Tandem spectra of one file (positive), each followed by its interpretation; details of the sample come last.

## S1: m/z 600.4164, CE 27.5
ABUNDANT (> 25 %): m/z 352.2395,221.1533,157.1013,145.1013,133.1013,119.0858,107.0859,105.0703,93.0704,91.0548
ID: Small ions: 157.1013 C12H13+, 145.1013 C11H13+, 133.1013 C10H13+, 119.0858 C9H11+, 107.0859 C8H11+, 105.0703 C8H9+, 93.0704 C7H9+, 91.0548 C7H7+.

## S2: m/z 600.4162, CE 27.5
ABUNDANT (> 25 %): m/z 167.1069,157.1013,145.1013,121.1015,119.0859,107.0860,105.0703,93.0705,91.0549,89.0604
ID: Small ions: 157.1013 C12H13+, 145.1013 C11H13+, 121.1015 C9H13+, 119.0859 C9H11+, 107.0860 C8H11+, 105.0703 C8H9+, 93.0705 C7H9+, 91.0549 C7H7+, 89.0604 C4H9O2+.

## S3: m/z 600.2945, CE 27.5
ABUNDANT (> 25 %): m/z 308.0909 [C10H18N3O6S+],275.2006 [C18H27O2+],179.0485 [C5H11N2O3S+],162.0220 [C5H8NO3S+],76.0223 [C2H6NS+]
LESS ABUNDANT (5–25 %): m/z 293.2109,233.0589,116.0167 [C4H6NOS+],84.0450 [C4H6NO+],58.9959 [C2H3S+]
ID: Tentative composition C28H46N3O9S+.

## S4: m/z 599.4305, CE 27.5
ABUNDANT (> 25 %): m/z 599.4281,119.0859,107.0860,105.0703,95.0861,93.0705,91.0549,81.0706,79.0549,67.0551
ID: Small ions: 119.0859 C9H11+, 107.0860 C8H11+, 105.0703 C8H9+, 95.0861 C7H11+, 93.0705 C7H9+, 91.0549 C7H7+.

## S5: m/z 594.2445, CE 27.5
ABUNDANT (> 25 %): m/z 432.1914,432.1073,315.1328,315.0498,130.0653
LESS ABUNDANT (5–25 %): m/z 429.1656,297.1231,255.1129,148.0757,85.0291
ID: Precursor loses C6H10O5 to 432.1914. Small ions: 148.0757 C9H10NO+, 130.0653 C9H8N+, 85.0291 C4H5O2+. Ranked ion formulas (unconfirmed): C28H42ClNNaO9+ 0.18.

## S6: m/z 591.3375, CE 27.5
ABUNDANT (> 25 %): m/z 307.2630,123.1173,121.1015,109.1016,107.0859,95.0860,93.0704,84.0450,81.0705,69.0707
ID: Small ions: 123.1173 C9H15+, 121.1015 C9H13+, 109.1016 C8H13+, 107.0859 C8H11+, 95.0860 C7H11+, 93.0704 C7H9+, 84.0450 C4H6NO+, 81.0705 C6H9+.

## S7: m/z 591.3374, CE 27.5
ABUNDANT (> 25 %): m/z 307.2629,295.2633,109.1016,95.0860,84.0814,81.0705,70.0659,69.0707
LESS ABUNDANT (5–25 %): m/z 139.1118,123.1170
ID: Small ions: 139.1118 C9H15O+, 123.1170 C9H15+, 109.1016 C8H13+, 95.0860 C7H11+, 84.0814 C5H10N+, 81.0705 C6H9+.

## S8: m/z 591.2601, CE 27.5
ABUNDANT (> 25 %): m/z 591.2603 [C35H35N4O5+ precursor]
LESS ABUNDANT (5–25 %): m/z 531.2392 [C33H31N4O3+ loss of C2H4O2],487.2507 [C32H31N4O+ loss of C3H4O4],473.2358 [C31H29N4O+ loss of C4H6O4],444.2349,429.2101 [C31H27NO+•]
LOW ABUNDANCE (≤ 5 %): m/z 532.2459,459.2555 [C31H31N4+ loss of C4H4O5],445.2379,415.1933 [C28H23N4+ loss of C7H12O5]
ID: Tentative composition C35H35N4O5+.
Ranked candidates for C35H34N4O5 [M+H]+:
  0.07 C=CC1=C(C)C2=NC1=CC1=NC(=Cc3[nH]c(c(=C(O)CC(=O)OC)c3C)=CC3=NC(=C2)C(C)=C3CCC(=O)O)C(C=C)=C1C
  0.05 C=Cc1c(C)c2cc3nc(c4c5nc(cc6[nH]c(cc1[nH]2)c(C)c6CC)C(C)=C5C(=O)OC(=O)C4)C1(CC1CC(=O)O)C3C
  0.88 none of these

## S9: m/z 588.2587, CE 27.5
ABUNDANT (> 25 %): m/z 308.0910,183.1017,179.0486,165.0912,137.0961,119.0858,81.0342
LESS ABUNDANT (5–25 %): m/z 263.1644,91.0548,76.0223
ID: Small ions: 137.0961 C9H13O+, 119.0858 C9H11+, 91.0548 C7H7+.

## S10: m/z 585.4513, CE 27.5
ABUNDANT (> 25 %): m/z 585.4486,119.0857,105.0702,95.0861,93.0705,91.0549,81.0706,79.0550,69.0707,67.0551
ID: Small ions: 119.0857 C9H11+, 105.0702 C8H9+, 95.0861 C7H11+, 93.0705 C7H9+, 91.0549 C7H7+.

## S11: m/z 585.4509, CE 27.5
ABUNDANT (> 25 %): m/z 585.4515 [C37H61O5+ precursor],105.0703 [C8H9+],95.0861 [C7H11+],93.0704 [C7H9+],81.0706 [C6H9+],79.0549 [C6H7+],67.0551 [C5H7+]
LESS ABUNDANT (5–25 %): m/z 119.0859 [C9H11+],107.0860 [C8H11+],91.0548 [C7H7+]
ID: Tentative composition C37H61O5+.

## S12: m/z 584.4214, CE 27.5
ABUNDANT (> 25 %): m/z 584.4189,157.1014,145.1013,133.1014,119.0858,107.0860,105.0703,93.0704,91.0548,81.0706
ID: Ranked ion formulas (unconfirmed): C38H54N3O2+ 0.69. Top candidate: [M+H]+ of C38H53N3O2. Assuming C38H54N3O2+: peaks explained: 157.1014 C12H13+, 145.1013 C11H13+, 133.1014 C10H13+, 119.0858 C9H11+, 107.0860 C8H11+, 105.0703 C8H9+, 93.0704 C7H9+, 91.0548 C7H7+, 81.0706 C6H9+.

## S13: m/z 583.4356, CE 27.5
ABUNDANT (> 25 %): m/z 583.4354 [C37H59O5+ precursor],133.1014 [C10H13+],119.0859 [C9H11+],105.0703 [C8H9+],95.0861 [C7H11+],93.0705 [C7H9+],91.0549 [C7H7+],81.0706 [C6H9+],79.0549 [C6H7+],67.0551 [C5H7+]
ID: Tentative composition C37H59O5+.

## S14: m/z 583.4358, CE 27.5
ABUNDANT (> 25 %): m/z 583.4352 [C37H59O5+ precursor],145.1014 [C11H13+],119.0860 [C9H11+],105.0704 [C8H9+],95.0861 [C7H11+],93.0705 [C7H9+],91.0549 [C7H7+],81.0706 [C6H9+],79.0549 [C6H7+],67.0551 [C5H7+]
ID: Tentative composition C37H59O5+.

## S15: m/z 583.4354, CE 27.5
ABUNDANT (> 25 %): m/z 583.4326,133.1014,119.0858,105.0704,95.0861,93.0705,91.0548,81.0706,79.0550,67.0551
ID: Small ions: 133.1014 C10H13+, 119.0858 C9H11+, 105.0704 C8H9+, 95.0861 C7H11+, 93.0705 C7H9+, 91.0548 C7H7+.

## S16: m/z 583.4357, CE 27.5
ABUNDANT (> 25 %): m/z 583.4356 [C37H59O5+ precursor],133.1014 [C10H13+],119.0859 [C9H11+],105.0704 [C8H9+],95.0861 [C7H11+],93.0705 [C7H9+],91.0548 [C7H7+],81.0706 [C6H9+],79.0549 [C6H7+],67.0551 [C5H7+]
ID: Tentative composition C37H59O5+.

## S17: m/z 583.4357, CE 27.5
ABUNDANT (> 25 %): m/z 583.4358 [C37H59O5+ precursor],249.1098,119.0858 [C9H11+],105.0703 [C8H9+],95.0861 [C7H11+],93.0705 [C7H9+],91.0548 [C7H7+],81.0705 [C6H9+],79.0549 [C6H7+],67.0551 [C5H7+]
ID: Tentative composition C37H59O5+.

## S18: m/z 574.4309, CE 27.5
ABUNDANT (> 25 %): m/z 503.3724,311.2573,267.1595 [C15H23O4+],87.0446 [C4H7O2+],83.0861 [C6H11+],81.0342 [C5H5O+]
LESS ABUNDANT (5–25 %): m/z 95.0496 [C6H7O+],81.0704 [C6H9+],69.0706 [C5H9+],57.0706 [C4H9+]
ID: Tentative composition C31H60NO8+.

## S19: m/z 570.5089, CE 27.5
ABUNDANT (> 25 %): m/z 552.4989 [C34H66NO4+ loss of H2O],280.2638 [C18H34NO+],262.2529 [C18H32N+],95.0860 [C7H11+],81.0705 [C6H9+],69.0707 [C5H9+],67.0550 [C5H7+],60.0452 [C2H6NO+]
LESS ABUNDANT (5–25 %): m/z 534.4885 [C34H64NO3+ loss of 2 H2O],55.0551 [C4H7+]
ID: C34H68NO5+; most likely C34H67NO5 as [M+H]+. No structure assigned.

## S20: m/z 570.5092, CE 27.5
ABUNDANT (> 25 %): m/z 552.4989 [C34H66NO4+ loss of H2O],280.2635 [C18H34NO+],262.2531 [C18H32N+],60.0453 [C2H6NO+]
LESS ABUNDANT (5–25 %): m/z 534.4886 [C34H64NO3+ loss of 2 H2O],298.2743 [C18H36NO2+],95.0861 [C7H11+],81.0706 [C6H9+],69.0707 [C5H9+],67.0551 [C5H7+]
ID: C34H68NO5+; most likely C34H67NO5 as [M+H]+. No structure assigned.

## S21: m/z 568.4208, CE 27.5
ABUNDANT (> 25 %): m/z 475.3419 [C29H47O5+ loss of C3H11NO2],95.0861 [C7H11+],93.0705 [C7H9+],81.0706 [C6H9+],79.0549 [C6H7+],67.0551 [C5H7+]
LESS ABUNDANT (5–25 %): m/z 533.3846 [C32H53O6+ loss of H2O + NH3],335.2578,273.1697 [C14H25O5+],121.1015 [C9H13+]
ID: Tentative composition C32H58NO7+.

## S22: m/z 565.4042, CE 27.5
ABUNDANT (> 25 %): m/z 565.4040 [C40H53O2+ precursor],157.1014 [C12H13+],145.1015 [C11H13+],133.1013 [C10H13+],121.1014 [C9H13+],119.0858 [C9H11+],107.0860 [C8H11+],105.0704 [C8H9+],93.0704 [C7H9+]
LESS ABUNDANT (5–25 %): m/z 171.1167 [C13H15+]
ID: Tentatively CC(C#CC1=C(C)CC(O)CC1(C)C)=CC=CC(C)=CC=CC=C(C)C=CC=C(C)C#CC1C(C)=CC(O)CC1(C)C or a related isomer (C40H52O2, [M+H]+). Likely class: Prenol lipids.
Ranked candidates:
  0.05 violaxanthin, CC(C=CC=C(C)C=CC12OC1(C)CC(O)CC2(C)C)=CC=CC=C(C)C=CC=C(C)C=CC12OC1(C)CC(O)CC2(C)C as [M+H-2H2O]+
  0.05 CC(C#CC1=C(C)CC(O)CC1(C)C)=CC=CC(C)=CC=CC=C(C)C=CC=C(C)C#CC1C(C)=CC(O)CC1(C)C as [M+H]+
  0.90 none of these

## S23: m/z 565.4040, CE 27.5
ABUNDANT (> 25 %): m/z 565.4040 [C40H53O2+ precursor],157.1013 [C12H13+],145.1012 [C11H13+],143.0855 [C11H11+],133.1013 [C10H13+],121.1015 [C9H13+],119.0858 [C9H11+],107.0859 [C8H11+],105.0703 [C8H9+],93.0704 [C7H9+]
ID: Tentatively CC(C#CC1=C(C)CC(O)CC1(C)C)=CC=CC(C)=CC=CC=C(C)C=CC=C(C)C#CC1C(C)=CC(O)CC1(C)C or a related isomer (C40H52O2, [M+H]+).
Ranked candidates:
  0.05 violaxanthin, CC(C=CC=C(C)C=CC12OC1(C)CC(O)CC2(C)C)=CC=CC=C(C)C=CC=C(C)C=CC12OC1(C)CC(O)CC2(C)C as [M+H-2H2O]+
  0.05 CC(C#CC1=C(C)CC(O)CC1(C)C)=CC=CC(C)=CC=CC=C(C)C=CC=C(C)C#CC1C(C)=CC(O)CC1(C)C as [M+H]+
  0.90 none of these

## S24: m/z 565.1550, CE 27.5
ABUNDANT (> 25 %): m/z 287.0551 [C15H11O6+]
LESS ABUNDANT (5–25 %): m/z 433.1129 [C21H21O10+ loss of C5H8O4],73.0292 [C3H5O2+]
ID: Tentatively Kaempferol 3-xylosyl-(1->2)-rhamnoside, CC1OC(Oc2c(-c3ccc(O)cc3)oc3cc(O)cc(O)c3c2=O)C(OC2OCC(O)C(O)C2O)C(O)C1O or a related isomer (C26H28O14, [M+H]+).

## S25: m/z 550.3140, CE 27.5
ABUNDANT (> 25 %): m/z 532.3040 [C26H47NO8P+ loss of H2O],489.2618 [C24H42O8P+ loss of C2H7NO],471.2502,391.2844 [C24H39O4+ loss of C2H10NO5P],373.2714,317.2470,165.1274 [C11H17O+],98.9848 [H4O4P+],93.0705 [C7H9+],81.0706 [C6H9+]
ID: Tentative composition C26H49NO9P+. This spectrum alone may not be enough to confirm it.

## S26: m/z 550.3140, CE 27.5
ABUNDANT (> 25 %): m/z 409.2949 [C24H41O5+ loss of C2H8NO4P],391.2844 [C24H39O4+ loss of C2H10NO5P],317.2476 [C21H33O2+],165.1275 [C11H17O+]
LESS ABUNDANT (5–25 %): m/z 335.2581 [C21H35O3+],109.0652 [C7H9O+],105.0703 [C8H9+],95.0861 [C7H11+],93.0704 [C7H9+],81.0706 [C6H9+]
ID: Tentative composition C26H49NO9P+. This spectrum alone may not be enough to confirm it.

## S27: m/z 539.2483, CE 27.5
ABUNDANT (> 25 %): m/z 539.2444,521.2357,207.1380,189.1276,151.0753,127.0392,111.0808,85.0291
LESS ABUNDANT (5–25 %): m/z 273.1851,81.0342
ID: Small ions: 127.0392 C6H7O3+, 111.0808 C7H11O+, 85.0291 C4H5O2+.

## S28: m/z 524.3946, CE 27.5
ABUNDANT (> 25 %): m/z 335.2570,137.0965 [C9H13O+],109.1017 [C8H13+],95.0860 [C7H11+],93.0703 [C7H9+],91.0549 [C7H7+],87.0447 [C4H7O2+],81.0704 [C6H9+],67.0549 [C5H7+],55.0552 [C4H7+]
ID: Tentative composition C30H54NO6+.

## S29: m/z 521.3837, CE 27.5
ABUNDANT (> 25 %): m/z 521.3822 [C31H53O6+ precursor],311.2583 [C19H35O3+],267.1594 [C15H23O4+],227.1276 [C12H19O4+],95.0861 [C7H11+],93.0704 [C7H9+],81.0706 [C6H9+],79.0549 [C6H7+],69.0707 [C5H9+],67.0551 [C5H7+]
ID: Tentative composition C31H53O6+.

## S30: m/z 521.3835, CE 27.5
ABUNDANT (> 25 %): m/z 521.3834 [C31H53O6+ precursor],227.1279 [C12H19O4+],163.1119 [C11H15O+],135.1170 [C10H15+],95.0861 [C7H11+],93.0704 [C7H9+]
LESS ABUNDANT (5–25 %): m/z 145.1013 [C11H13+],107.0859 [C8H11+],81.0706 [C6H9+],57.0708 [C4H9+]
ID: Tentative composition C31H53O6+.

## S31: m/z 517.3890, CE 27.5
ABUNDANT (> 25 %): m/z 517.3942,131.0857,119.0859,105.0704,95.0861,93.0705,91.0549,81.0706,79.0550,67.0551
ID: Small ions: 131.0857 C10H11+, 119.0859 C9H11+, 105.0704 C8H9+, 95.0861 C7H11+, 93.0705 C7H9+, 91.0549 C7H7+.

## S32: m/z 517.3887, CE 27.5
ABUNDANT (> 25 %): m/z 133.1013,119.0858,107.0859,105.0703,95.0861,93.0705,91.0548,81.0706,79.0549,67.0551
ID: Small ions: 133.1013 C10H13+, 119.0858 C9H11+, 107.0859 C8H11+, 105.0703 C8H9+, 95.0861 C7H11+, 93.0705 C7H9+, 91.0548 C7H7+.

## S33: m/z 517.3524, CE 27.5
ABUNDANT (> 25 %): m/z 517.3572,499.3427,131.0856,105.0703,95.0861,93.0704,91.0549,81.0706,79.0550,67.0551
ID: Precursor loses H2O to 499.3427. Small ions: 131.0856 C10H11+, 105.0703 C8H9+, 95.0861 C7H11+, 93.0704 C7H9+, 91.0549 C7H7+.

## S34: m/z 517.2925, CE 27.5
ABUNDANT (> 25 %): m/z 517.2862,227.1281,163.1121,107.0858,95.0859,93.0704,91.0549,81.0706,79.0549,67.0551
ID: Small ions: 163.1121 C11H15O+, 107.0858 C8H11+, 95.0859 C7H11+, 93.0704 C7H9+, 91.0549 C7H7+, 79.0549 C6H7+.

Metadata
Study organism: Raphanus sativus
Acquired on: Q Exactive
Title: Reference metabolome of Raphanus sativus, several tissues, redundant spectra removed
